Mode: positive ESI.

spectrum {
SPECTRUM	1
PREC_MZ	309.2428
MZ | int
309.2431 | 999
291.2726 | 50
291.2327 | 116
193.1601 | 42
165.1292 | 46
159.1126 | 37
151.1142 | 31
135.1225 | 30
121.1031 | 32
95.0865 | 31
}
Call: Ion formula probably C19H33O3+. Elutes at 99 s.

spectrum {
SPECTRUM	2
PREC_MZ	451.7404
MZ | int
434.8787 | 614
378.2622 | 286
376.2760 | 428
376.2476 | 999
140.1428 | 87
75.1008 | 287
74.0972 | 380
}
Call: Fragments with one fitting formula: 140.1428 C9H18N+, 74.0972 C4H12N+. Elutes at 41 s.

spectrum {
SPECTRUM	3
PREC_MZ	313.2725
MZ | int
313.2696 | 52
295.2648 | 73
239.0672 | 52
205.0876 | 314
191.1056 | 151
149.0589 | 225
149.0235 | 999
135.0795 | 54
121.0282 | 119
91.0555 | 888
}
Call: Composition C19H37O3+; not identified further. May be an in-source fragment. Elutes at 77 s.

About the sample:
Source: Mus musculus
Strain: C57BL/6
Material: dorsal root ganglia
Treatment: high-fat diet plus streptozotocin
Time: 24 weeks of age
Study: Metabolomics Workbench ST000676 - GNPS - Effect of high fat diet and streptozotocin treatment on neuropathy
